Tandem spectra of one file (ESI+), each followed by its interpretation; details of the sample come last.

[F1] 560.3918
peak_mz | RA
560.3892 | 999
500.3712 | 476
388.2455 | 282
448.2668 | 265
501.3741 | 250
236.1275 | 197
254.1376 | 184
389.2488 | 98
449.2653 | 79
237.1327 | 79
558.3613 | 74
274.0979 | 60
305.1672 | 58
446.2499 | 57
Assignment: Likely formula C31H55NO6 ([M+Na]+, ion C31H55NNaO6+). Elutes at 9.2 min.
Peak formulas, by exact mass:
  m/z 236.1275 C13H18NO3+
  m/z 254.1376 C13H20NO4+
  m/z 388.2455 C21H35NNaO4+
  m/z 446.2499 C23H37NNaO6+
  m/z 448.2668 C23H39NNaO6+
  m/z 500.3712 C29H51NNaO4+
  m/z 560.3892 C31H55NNaO6+ precursor

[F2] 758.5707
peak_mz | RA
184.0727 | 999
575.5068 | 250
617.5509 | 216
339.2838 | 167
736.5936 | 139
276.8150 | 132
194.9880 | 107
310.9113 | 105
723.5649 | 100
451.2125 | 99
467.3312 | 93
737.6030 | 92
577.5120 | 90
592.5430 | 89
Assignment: Ion formula probably C42H81NO8P+. Likely class: Glycerophospholipids. Elutes at 7.9 min.
Peak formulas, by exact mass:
  m/z 184.0727 C5H15NO4P+
  m/z 575.5068 C40H65NO+•
  m/z 617.5509 C40H73O4+

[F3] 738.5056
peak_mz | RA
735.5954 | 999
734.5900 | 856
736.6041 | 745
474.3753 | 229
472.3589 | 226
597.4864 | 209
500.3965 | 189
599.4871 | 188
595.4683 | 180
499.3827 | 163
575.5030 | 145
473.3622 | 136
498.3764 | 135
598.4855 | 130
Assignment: Ion formula probably C41H73NO8P+. Much of the strong signal is not assigned to this ion. Elutes at 9.2 min.

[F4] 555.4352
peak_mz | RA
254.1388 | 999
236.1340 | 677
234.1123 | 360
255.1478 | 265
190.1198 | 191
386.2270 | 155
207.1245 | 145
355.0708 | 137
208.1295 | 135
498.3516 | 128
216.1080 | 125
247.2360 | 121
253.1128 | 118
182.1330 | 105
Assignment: Likely formula C31H55NO6 ([M+NH4]+, ion C31H59N2O6+). Another ion of the same compound would help confirm this. Elutes at 9.2 min.
Peak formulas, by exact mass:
  m/z 207.1245 C12H17NO2+•
  m/z 234.1123 C13H16NO3+
  m/z 254.1388 C13H20NO4+
  m/z 255.1478 C16H19N2O+

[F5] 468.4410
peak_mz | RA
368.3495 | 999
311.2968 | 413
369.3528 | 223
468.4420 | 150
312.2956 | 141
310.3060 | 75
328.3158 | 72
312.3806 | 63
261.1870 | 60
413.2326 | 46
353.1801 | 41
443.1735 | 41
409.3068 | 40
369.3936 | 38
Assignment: The ion is C29H58NO3+. A better scan would help confirm this. Elutes at 8.1 min.

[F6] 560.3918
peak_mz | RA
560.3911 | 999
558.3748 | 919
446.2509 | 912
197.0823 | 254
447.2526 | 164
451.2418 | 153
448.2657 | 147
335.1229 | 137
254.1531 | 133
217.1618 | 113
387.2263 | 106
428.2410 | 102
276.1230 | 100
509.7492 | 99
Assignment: Ion formula probably C31H55NNaO6+. A better scan would help confirm this. Elutes at 9.2 min.

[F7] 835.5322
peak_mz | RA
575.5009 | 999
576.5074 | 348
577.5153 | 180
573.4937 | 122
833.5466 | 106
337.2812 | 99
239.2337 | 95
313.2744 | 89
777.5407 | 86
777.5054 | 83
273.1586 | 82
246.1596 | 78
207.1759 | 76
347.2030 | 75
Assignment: Likely the lipid PI 34:2 (C43H79O13P, [M+H]+). A better scan would help confirm this. Elutes at 9.2 min.
Peak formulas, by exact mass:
  m/z 313.2744 C19H37O3+
  m/z 575.5009 C37H67O4+

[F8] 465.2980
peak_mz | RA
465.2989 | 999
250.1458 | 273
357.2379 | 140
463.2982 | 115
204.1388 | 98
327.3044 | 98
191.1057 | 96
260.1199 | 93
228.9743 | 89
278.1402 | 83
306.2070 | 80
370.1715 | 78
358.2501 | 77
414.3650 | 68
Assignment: Ion formula probably C28H42NaO4+. Another ion of the same compound would help confirm this. Elutes at 8.7 min.

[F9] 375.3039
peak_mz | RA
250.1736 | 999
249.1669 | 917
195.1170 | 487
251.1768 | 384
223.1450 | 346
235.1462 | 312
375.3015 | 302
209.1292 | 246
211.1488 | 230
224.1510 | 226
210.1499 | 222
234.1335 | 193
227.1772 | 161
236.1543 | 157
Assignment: Ion formula probably C28H39+. A better scan would help confirm this. Much of the strong signal is not assigned to this ion. Elutes at 8.7 min.

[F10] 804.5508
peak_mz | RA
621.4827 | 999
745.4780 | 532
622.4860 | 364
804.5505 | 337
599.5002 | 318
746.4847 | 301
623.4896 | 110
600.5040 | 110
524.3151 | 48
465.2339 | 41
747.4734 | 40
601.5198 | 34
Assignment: The ion is C44H80NNaO8P+. Likely class: Glycerophospholipids. Elutes at 9.1 min.
Peak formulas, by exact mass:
  m/z 524.3151 C28H47NO6P+
  m/z 745.4780 C41H71NaO8P+
  m/z 746.4847 C41H72NaO8P+•
  m/z 804.5505 C44H80NNaO8P+ precursor

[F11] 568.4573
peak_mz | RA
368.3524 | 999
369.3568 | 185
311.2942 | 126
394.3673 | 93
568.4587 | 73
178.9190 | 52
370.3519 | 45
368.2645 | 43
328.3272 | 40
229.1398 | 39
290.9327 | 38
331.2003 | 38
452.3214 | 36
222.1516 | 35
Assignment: Likely formula C33H61NO6 ([M+H]+, ion C33H62NO6+). A better scan would help confirm this. Elutes at 8.2 min.
Candidates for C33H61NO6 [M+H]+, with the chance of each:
  CCCCCCCCCCCCCCCCCC(=O)OCCN1C(C)(C)CC(OC(=O)CCC(=O)O)CC1(C)C (in silico): 0.15
  none of these: 0.85
Peak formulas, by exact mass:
  m/z 311.2942 C20H39O2+
  m/z 368.3524 C23H46NO2+
  m/z 394.3673 C25H48NO2+
  m/z 568.4587 C33H62NO6+ precursor

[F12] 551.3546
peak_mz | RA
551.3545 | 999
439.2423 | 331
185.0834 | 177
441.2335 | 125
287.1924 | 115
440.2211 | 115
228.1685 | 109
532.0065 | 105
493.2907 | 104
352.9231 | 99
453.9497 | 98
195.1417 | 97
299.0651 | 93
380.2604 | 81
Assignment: Ion formula probably C29H52NaO8+. A better scan would help confirm this. Elutes at 8.9 min.

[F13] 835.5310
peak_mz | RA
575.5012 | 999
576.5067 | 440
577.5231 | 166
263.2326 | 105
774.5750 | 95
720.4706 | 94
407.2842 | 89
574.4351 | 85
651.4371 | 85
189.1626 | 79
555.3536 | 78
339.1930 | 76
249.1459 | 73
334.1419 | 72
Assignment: Likely the lipid PI 34:2 (C43H79O13P, [M+H]+). Elutes at 8.0 min.
Peak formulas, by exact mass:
  m/z 339.1930 C15H32O6P+
  m/z 555.3536 C30H51O9+
  m/z 575.5012 C37H67O4+

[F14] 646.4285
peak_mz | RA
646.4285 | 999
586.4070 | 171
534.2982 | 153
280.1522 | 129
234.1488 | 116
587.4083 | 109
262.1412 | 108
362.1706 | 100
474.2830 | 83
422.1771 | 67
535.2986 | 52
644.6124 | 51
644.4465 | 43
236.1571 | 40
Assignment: Ion formula probably C35H61NNaO8+. Elutes at 9.1 min.
Peak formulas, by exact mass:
  m/z 234.1488 C14H20NO2+
  m/z 262.1412 C13H21NNaO3+
  m/z 280.1522 C13H23NNaO4+
  m/z 362.1706 C18H27NaO6+•
  m/z 422.1771 C19H29NNaO8+
  m/z 474.2830 C25H41NNaO6+
  m/z 586.4070 C33H57NNaO6+
  m/z 646.4285 C35H61NNaO8+ precursor

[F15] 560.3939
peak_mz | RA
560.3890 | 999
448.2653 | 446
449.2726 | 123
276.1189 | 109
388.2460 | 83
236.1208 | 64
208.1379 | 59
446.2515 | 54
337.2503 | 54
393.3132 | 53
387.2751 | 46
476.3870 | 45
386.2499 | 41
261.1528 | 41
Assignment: Likely formula C31H55NO6 ([M+Na]+, ion C31H55NNaO6+). A better scan would help confirm this. Elutes at 9.1 min.
Peak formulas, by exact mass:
  m/z 337.2503 C22H34NaO+
  m/z 386.2499 C18H37NNaO6+
  m/z 387.2751 C21H39O6+
  m/z 388.2460 C21H35NNaO4+
  m/z 446.2515 C23H37NNaO6+
  m/z 448.2653 C23H39NNaO6+
  m/z 449.2726 C23H40NNaO6+•
  m/z 560.3890 C31H55NNaO6+ precursor

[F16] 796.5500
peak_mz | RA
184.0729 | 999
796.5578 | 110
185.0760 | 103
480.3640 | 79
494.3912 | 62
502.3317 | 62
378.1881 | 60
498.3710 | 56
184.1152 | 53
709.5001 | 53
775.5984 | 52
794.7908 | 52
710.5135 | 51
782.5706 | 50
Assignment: Likely the lipid PC 36:5;O (C44H78NO9P, [M+H]+). A better scan would help confirm this. Elutes at 9.0 min.
Peak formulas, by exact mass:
  m/z 184.0729 C5H15NO4P+
  m/z 378.1881 C13H33NO9P+
  m/z 498.3710 C28H53NO4P+
  m/z 710.5135 C40H73NO7P+

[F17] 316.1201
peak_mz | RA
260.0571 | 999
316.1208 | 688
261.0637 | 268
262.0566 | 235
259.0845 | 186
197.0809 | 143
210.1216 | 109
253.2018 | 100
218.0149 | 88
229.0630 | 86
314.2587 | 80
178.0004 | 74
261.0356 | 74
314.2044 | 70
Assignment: [M+H]+ of C17H18ClN3O, probably Bumetrizole, Cc1cc(-n2nc3ccc(Cl)cc3n2)c(O)c(C(C)(C)C)c1. Likely class: Azoles. Elutes at 9.0 min.
Candidates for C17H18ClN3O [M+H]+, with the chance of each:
  Bumetrizole, Cc1cc(-n2nc3ccc(Cl)cc3n2)c(O)c(C(C)(C)C)c1: 0.84
  none of these: 0.16
Peak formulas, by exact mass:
  m/z 260.0571 C13H11ClN3O+ (*c1cc(C)cc(-n2nc3ccc(Cl)cc3n2)c1O)
  m/z 316.1208 C17H19ClN3O+ precursor

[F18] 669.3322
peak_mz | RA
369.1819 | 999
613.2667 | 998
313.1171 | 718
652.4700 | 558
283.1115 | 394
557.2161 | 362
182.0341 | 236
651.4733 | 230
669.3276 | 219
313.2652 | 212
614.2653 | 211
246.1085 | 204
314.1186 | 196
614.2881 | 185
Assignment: Ion formula probably C34H55O9P2+. Another ion of the same compound would help confirm this. Elutes at 8.3 min.

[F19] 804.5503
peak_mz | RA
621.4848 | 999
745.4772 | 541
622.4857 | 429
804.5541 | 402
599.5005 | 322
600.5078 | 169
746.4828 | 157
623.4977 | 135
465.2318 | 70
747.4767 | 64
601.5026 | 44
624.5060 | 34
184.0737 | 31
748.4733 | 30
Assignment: Tentatively the lipid PC 36:4 (C44H80NO8P, [M+Na]+). Elutes at 9.1 min.
Peak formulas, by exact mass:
  m/z 600.5078 C33H72NNaO4P+
  m/z 745.4772 C41H71NaO8P+
  m/z 804.5541 C44H80NNaO8P+ precursor

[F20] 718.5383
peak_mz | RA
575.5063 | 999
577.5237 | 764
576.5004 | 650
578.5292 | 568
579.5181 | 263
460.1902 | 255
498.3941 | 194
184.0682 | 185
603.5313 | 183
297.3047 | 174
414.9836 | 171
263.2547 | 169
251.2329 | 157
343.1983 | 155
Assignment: Ion formula probably C39H77NO8P+. A better scan would help confirm this. Elutes at 8.3 min.

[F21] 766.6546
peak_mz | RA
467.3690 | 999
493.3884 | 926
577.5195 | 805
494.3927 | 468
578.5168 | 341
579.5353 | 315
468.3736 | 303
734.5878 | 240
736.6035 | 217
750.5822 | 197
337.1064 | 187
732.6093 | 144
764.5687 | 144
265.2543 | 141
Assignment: Ion formula probably C46H88NO7+. This spectrum alone may not be enough to confirm it. Elutes at 9.0 min.

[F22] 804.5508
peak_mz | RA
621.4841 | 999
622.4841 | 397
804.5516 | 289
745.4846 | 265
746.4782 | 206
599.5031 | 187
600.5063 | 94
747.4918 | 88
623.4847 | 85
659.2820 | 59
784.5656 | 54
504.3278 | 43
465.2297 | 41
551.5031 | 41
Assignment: Tentatively the lipid PC 36:4 (C44H80NO8P, [M+Na]+). Elutes at 8.4 min.
Peak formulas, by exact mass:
  m/z 600.5063 C33H72NNaO4P+
  m/z 747.4918 C41H73NaO8P+
  m/z 804.5516 C44H80NNaO8P+ precursor

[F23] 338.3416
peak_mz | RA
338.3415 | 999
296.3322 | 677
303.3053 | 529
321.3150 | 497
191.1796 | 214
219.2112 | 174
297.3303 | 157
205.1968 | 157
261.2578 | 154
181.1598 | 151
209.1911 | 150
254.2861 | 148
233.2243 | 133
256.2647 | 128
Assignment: The ion is C22H44NO+. A better scan would help confirm this. Elutes at 9.3 min.

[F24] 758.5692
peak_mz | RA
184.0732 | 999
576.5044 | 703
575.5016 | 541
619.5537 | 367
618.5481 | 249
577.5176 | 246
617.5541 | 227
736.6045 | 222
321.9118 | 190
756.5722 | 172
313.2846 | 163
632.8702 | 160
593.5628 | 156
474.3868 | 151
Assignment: Ion formula probably C42H81NO8P+. Likely class: Glycerophospholipids. Elutes at 8.0 min.
Peak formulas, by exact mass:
  m/z 184.0732 C5H15NO4P+
  m/z 575.5016 C37H67O4+
  m/z 577.5176 C37H69O4+
  m/z 619.5537 C39H73NO4+•

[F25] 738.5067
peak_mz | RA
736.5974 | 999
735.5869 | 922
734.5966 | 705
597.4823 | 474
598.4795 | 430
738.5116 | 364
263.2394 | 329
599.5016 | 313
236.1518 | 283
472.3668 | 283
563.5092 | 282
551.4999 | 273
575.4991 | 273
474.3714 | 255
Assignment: Ion formula probably C39H74NNaO8P+. Another ion of the same compound would help confirm this. Elutes at 8.6 min.

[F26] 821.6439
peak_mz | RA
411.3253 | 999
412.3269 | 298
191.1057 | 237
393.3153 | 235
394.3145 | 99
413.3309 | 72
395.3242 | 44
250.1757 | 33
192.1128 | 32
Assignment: Likely formula C28H42O2 ([2M+H]+, ion C56H85O4+). Likely class: Steroids and steroid derivatives. Another ion of the same compound would help confirm this. Elutes at 8.5 min.
Peak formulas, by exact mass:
  m/z 191.1057 C12H15O2+
  m/z 393.3153 C28H41O+
  m/z 411.3253 C28H43O2+

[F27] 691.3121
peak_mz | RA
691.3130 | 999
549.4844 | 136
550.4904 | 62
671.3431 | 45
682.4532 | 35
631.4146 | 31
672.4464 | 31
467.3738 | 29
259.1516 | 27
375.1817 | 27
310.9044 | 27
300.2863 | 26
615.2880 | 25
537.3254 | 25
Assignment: Ion formula probably C34H54NaO9P2+. Another ion of the same compound would help confirm this. Elutes at 8.3 min.

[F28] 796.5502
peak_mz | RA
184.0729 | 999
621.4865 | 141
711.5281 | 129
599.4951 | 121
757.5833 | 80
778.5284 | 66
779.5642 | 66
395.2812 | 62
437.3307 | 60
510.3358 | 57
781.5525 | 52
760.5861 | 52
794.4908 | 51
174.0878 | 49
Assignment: Tentatively the lipid PC 36:5;O (C44H78NO9P, [M+H]+). A better scan would help confirm this. Elutes at 8.4 min.
Peak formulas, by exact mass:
  m/z 184.0729 C5H15NO4P+
  m/z 510.3358 C28H49NO5P+

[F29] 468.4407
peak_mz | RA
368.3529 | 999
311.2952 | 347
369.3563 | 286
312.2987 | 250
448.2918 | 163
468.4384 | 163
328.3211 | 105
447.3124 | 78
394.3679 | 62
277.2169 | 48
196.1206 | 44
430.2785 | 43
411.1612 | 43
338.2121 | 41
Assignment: The ion is C29H58NO3+. A better scan would help confirm this. Elutes at 8.1 min.
Peak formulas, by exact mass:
  m/z 311.2952 C20H39O2+
  m/z 328.3211 C20H42NO2+
  m/z 368.3529 C23H46NO2+
  m/z 394.3679 C25H48NO2+
  m/z 468.4384 C29H58NO3+ precursor

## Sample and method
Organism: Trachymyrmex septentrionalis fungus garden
Instrument: maXis
Run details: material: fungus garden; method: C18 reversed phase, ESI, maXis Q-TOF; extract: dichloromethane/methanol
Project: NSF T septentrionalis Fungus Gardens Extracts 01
